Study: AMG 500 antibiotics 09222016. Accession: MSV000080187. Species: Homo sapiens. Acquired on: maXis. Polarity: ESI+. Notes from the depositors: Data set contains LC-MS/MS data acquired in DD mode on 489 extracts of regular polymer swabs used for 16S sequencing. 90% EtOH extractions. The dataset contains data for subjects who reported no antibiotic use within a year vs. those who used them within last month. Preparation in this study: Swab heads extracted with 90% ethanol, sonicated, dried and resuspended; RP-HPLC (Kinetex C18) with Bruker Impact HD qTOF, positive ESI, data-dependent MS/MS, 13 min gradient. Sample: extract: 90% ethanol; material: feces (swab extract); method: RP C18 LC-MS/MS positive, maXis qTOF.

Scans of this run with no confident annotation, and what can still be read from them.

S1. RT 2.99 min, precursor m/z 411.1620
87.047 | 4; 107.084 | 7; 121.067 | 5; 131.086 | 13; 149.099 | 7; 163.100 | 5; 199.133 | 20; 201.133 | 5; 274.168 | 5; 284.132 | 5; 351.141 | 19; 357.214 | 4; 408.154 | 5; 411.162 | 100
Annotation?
Best ion formula, uncertain: C18H28NaO9+. This scan alone may not settle the call.

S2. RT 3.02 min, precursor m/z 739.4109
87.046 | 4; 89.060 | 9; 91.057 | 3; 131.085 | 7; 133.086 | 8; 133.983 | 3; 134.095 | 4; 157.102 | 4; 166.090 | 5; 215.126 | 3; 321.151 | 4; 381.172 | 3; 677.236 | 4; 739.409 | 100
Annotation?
Best ion formula, uncertain: C33H64NaO16+. Another ion of the same compound would help confirm this.

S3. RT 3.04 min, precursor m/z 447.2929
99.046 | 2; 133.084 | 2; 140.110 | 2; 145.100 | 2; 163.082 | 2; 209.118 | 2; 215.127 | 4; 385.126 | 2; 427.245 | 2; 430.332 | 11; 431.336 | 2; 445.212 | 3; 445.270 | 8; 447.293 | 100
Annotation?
Best ion formula, uncertain: C21H44NaO8+. Another ion of the same compound would help confirm this.

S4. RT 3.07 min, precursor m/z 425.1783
89.059 | 19 (C4H9O2+); 97.105 | 9; 117.091 | 16 (C6H13O2+); 121.100 | 12 (C9H13+); 125.095 | 11 (C8H13O+); 133.086 | 9 (C6H13O3+); 145.094 | 8; 163.114 | 10; 215.128 | 17 (C11H19O4+); 233.082 | 10; 361.090 | 8; 365.155 | 61 (C17H26NaO7+ (loss of C2H4O2)); 423.165 | 17; 425.177 | 100 (C19H30NaO9+ precursor)
Best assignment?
Best ion formula, uncertain: C19H30NaO9+. This scan alone may not settle the call. Confidence 0.70.

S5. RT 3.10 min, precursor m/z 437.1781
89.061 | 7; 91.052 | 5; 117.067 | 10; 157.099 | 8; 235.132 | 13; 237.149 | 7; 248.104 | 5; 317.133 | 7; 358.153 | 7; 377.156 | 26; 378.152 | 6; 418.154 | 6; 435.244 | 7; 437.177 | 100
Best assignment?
Best ion formula, uncertain: C20H30NaO9+.

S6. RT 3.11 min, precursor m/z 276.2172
87.044 | 100 (C4H7O2+ (loss of C10H23NO2)); 88.049 | 5; 228.196 | 3; 276.216 | 92 (C14H30NO4+ precursor)
What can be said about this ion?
Best ion formula, uncertain: C14H30NO4+. This scan alone may not settle the call. Confidence 0.78.

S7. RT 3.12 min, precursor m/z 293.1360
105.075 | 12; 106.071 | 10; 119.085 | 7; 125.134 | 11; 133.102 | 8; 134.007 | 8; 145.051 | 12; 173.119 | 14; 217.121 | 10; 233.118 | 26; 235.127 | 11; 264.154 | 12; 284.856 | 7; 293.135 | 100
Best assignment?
Best ion formula, uncertain: C14H22NaO5+. This scan alone may not settle the call.

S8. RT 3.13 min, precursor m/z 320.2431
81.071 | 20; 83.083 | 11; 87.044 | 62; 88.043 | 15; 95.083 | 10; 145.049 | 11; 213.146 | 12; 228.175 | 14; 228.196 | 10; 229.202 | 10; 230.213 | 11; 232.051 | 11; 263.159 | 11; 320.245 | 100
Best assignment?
By mass alone: 87.044 C4H7O2+.

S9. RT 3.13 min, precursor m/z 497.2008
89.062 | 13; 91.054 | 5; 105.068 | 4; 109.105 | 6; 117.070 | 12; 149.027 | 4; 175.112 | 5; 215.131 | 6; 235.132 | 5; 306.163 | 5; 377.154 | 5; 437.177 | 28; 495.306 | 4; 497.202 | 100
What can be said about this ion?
By mass alone: 117.070 C9H9+, 91.054 C7H7+. Often a marker: 91.054 (benzyl or tropylium); isomers are possible.

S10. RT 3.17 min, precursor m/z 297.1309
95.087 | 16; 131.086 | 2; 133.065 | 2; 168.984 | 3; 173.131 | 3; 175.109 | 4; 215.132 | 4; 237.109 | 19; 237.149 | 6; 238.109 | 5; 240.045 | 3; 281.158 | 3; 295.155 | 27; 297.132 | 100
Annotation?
Best ion formula, uncertain: C13H22NaO6+.

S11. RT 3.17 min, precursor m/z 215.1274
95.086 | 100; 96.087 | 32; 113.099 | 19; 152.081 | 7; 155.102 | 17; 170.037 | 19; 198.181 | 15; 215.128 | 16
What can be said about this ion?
The ion is C11H19O4+. This scan alone may not settle the call.

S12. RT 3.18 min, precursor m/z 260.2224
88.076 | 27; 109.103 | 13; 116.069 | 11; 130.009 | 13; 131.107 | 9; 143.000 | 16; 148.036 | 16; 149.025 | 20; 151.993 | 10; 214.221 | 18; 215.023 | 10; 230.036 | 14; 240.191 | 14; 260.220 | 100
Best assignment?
Best ion formula, uncertain: C14H30NO3+.

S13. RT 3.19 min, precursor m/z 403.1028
81.070 | 5 (C6H9+); 139.035 | 3; 149.023 | 66 (C8H5O3+); 150.030 | 4; 193.050 | 100 (C10H9O4+); 194.052 | 12; 237.076 | 20 (C12H13O5+ (loss of C8H6O4)); 297.042 | 5; 341.075 | 5; 359.073 | 31; 360.085 | 5; 385.089 | 33 (C20H17O8+ (loss of H2O)); 386.090 | 5; 401.207 | 3
What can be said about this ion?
Tentatively O=C(O)c1ccc(C(=O)OCCOC(=O)c2ccc(C(=O)OCCO)cc2)cc1 (C20H18O9, [M+H]+). Class: Benzene and substituted derivatives. Confidence 0.53.
Possible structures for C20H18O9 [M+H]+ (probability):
O=C(O)c1ccc(C(=O)OCCOC(=O)c2ccc(C(=O)OCCO)cc2)cc1 (0.53)
O=C(O)c1ccc(C(=O)OCCOCCOC(=O)c2ccc(C(=O)O)cc2)cc1 (0.03)
something else (0.44)

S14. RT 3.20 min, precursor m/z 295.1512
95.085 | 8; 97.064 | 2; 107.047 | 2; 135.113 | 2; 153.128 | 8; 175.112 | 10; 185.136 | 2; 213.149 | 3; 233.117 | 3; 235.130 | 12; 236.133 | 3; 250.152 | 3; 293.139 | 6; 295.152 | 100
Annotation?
Best ion formula, uncertain: C14H24NaO5+. This scan alone may not settle the call.

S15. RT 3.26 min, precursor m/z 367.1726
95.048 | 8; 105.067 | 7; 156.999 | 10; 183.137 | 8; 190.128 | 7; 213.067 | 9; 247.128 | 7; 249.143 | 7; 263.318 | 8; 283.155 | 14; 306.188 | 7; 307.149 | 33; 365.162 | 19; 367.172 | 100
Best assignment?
Best ion formula, uncertain: C17H28NaO7+.

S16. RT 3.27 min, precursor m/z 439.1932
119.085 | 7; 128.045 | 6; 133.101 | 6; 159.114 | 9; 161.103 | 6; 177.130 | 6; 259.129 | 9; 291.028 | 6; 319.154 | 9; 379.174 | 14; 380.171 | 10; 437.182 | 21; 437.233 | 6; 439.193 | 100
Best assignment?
Best ion formula, uncertain: C20H32NaO9+.

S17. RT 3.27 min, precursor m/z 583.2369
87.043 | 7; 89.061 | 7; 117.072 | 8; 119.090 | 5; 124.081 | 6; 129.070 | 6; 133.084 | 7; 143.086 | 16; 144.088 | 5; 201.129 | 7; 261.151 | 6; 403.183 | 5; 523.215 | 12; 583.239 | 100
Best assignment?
Best ion formula, uncertain: C26H40NaO13+. This scan alone may not settle the call.

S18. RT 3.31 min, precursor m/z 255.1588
81.070 | 4 (C6H9+ (loss of C8H14O4)); 107.087 | 4; 109.103 | 5; 123.079 | 7 (C8H11O+ (loss of C6H12O3)); 137.093 | 10; 139.075 | 15 (C8H11O2+ (loss of C6H12O2)); 151.141 | 10; 167.141 | 6; 175.142 | 5; 181.084 | 6; 193.158 | 12 (C13H21O+ (loss of CH2O3)); 195.139 | 100 (C12H19O2+ (loss of C2H4O2)); 196.139 | 11; 255.160 | 44 (C14H23O4+ precursor)
Annotation?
Best ion formula, uncertain: C14H23O4+. Confidence 0.84.

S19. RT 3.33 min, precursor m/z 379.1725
79.053 | 9; 93.071 | 11 (C7H9+); 119.086 | 10 (C9H11+); 120.090 | 10; 121.101 | 39 (C9H13+); 159.118 | 18 (C12H15+); 177.127 | 19 (C12H17O+); 259.128 | 17; 301.164 | 14 (C15H25O6+ (loss of C3H3NaO)); 302.966 | 10; 319.148 | 72; 320.153 | 12; 321.166 | 23 (C16H26NaO5+ (loss of C2H2O2)); 379.173 | 100 (C18H28NaO7+ precursor)
Identity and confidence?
Likely formula C18H28O7 ([M+Na]+, ion C18H28NaO7+). Class: Carboxylic acids and derivatives. This scan alone may not settle the call. Confidence 0.92.

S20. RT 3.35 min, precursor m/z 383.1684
79.055 | 2 (C6H7+); 93.070 | 5 (C7H9+); 121.102 | 15 (C9H13+); 139.112 | 2 (C9H15O+); 169.120 | 1 (C8H18NaO2+); 239.162 | 1 (C12H24NaO3+ (loss of C5H4O5)); 261.142 | 1; 263.125 | 3 (C13H20NaO4+ (loss of C4H8O4)); 321.168 | 8 (C16H26NaO5+ (loss of CH2O3)); 323.148 | 20; 324.152 | 3; 373.221 | 1; 381.188 | 21; 383.167 | 100 (C17H28NaO8+ precursor)
Best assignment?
Likely formula C17H28O8 ([M+Na]+, ion C17H28NaO8+). Class: Carboxylic acids and derivatives. Confidence 0.95.
Possible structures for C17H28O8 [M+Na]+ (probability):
4,6,8-triacetyloxynonan-2-yl acetate, CC(=O)OC(C)CC(CC(CC(C)OC(C)=O)OC(C)=O)OC(C)=O (0.25)
[5-acetyloxy-3,3-bis(2-acetyloxyethyl)pentyl] acetate, CC(=O)OCCC(CCOC(C)=O)(CCOC(C)=O)CCOC(C)=O (0.23)
[(2R,3R,4R,5S)-3,4,5-triacetyloxynonan-2-yl] acetate, CCCCC(OC(C)=O)C(OC(C)=O)C(OC(C)=O)C(C)OC(C)=O (0.08)
something else (0.44)

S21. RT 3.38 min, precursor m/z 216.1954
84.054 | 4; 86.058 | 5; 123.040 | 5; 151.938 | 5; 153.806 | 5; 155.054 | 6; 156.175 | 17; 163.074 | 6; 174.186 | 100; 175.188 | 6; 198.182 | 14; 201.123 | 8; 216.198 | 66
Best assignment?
Ranked ion formulas (unconfirmed): C12H26NO2+ (score 0.72, explains 36%). If C12H26NO2+: assigned ions: 174.186 C10H24NO+, 156.175 C10H22N+. Mass differences fit C2H2O to 174.186, C2H4O2 to 156.175.

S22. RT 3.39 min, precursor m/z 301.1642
79.055 | 30 (C6H7+); 89.061 | 11; 93.071 | 26 (C7H9+); 95.089 | 13; 119.086 | 18 (C9H11+ (loss of C6H14O6)); 121.100 | 100 (C9H13+ (loss of C6H12O6)); 125.099 | 9; 135.118 | 12 (C10H15+ (loss of C5H10O6)); 139.109 | 10; 156.106 | 10; 161.133 | 26 (C12H17+ (loss of C3H8O6)); 162.137 | 34; 179.142 | 14 (C12H19O+ (loss of C3H6O5)); 284.241 | 9
What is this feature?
Likely formula C15H24O6 ([M+H]+, ion C15H25O6+). Confidence 0.84.

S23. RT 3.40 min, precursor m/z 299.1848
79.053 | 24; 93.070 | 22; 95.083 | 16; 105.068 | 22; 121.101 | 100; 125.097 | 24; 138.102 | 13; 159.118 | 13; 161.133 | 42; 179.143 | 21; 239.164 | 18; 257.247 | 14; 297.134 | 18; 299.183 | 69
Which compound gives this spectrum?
Best ion formula, uncertain: C16H27O5+.

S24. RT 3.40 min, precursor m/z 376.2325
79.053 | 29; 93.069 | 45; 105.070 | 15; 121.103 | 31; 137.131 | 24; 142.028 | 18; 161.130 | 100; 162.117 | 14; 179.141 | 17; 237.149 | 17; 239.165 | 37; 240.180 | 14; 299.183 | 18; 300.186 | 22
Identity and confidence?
The ion is C18H34NO7+. This scan alone may not settle the call.

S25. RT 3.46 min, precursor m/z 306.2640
88.077 | 19; 100.072 | 3; 123.120 | 3; 132.102 | 10 (C6H14NO2+ (loss of C10H22O2)); 149.134 | 3; 150.100 | 3; 175.078 | 3; 183.175 | 4; 200.212 | 4; 214.217 | 29 (C13H28NO+ (loss of C3H8O3)); 215.225 | 6; 225.150 | 3; 258.240 | 9; 306.263 | 100 (C16H36NO4+ precursor)
What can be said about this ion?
Best ion formula, uncertain: C16H36NO4+. Confidence 0.58.

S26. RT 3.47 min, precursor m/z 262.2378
88.075 | 3 (C4H10NO+ (loss of C10H22O2)); 95.090 | 1; 122.083 | 2; 123.082 | 1; 126.053 | 1; 193.132 | 1; 214.217 | 15 (C13H28NO+ (loss of CH4O2)); 215.148 | 1; 215.219 | 2; 244.222 | 1; 262.237 | 100 (C14H32NO3+ precursor)
What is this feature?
The ion is C14H32NO3+. This scan alone may not settle the call. Confidence 0.91.

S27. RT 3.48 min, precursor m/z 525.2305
89.058 | 4; 95.047 | 7 (C4H8NaO+); 117.072 | 3; 119.085 | 7 (C9H11+); 130.079 | 4; 145.101 | 21 (C11H13+); 161.133 | 5 (C12H17+); 203.144 | 5 (C14H19O+); 345.165 | 4 (C18H26NaO5+ (loss of C6H12O6)); 405.190 | 7; 465.210 | 17 (C22H34NaO9+ (loss of C2H4O2)); 523.217 | 3; 523.291 | 8; 525.231 | 100 (C24H38NaO11+ precursor)
What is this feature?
Best ion formula, uncertain: C24H38NaO11+. Confidence 0.81.

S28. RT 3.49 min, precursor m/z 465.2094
93.072 | 7; 101.060 | 5 (C5H9O2+); 107.087 | 5; 119.088 | 7; 179.084 | 4 (C14H11+); 215.127 | 4 (C11H19O4+); 259.152 | 5; 285.145 | 6 (C16H22NaO3+ (loss of C6H12O6)); 387.206 | 5; 405.187 | 30 (C20H30NaO7+ (loss of C2H4O2)); 406.190 | 6; 407.204 | 7; 414.186 | 5; 465.210 | 100 (C22H34NaO9+ precursor)
Which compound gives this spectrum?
Best ion formula, uncertain: C22H34NaO9+. Confidence 0.63.

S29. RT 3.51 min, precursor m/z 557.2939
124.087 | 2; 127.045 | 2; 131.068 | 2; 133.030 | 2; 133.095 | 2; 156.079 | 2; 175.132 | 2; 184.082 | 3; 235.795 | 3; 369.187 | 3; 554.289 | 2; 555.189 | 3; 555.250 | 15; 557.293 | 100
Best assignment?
No annotation.
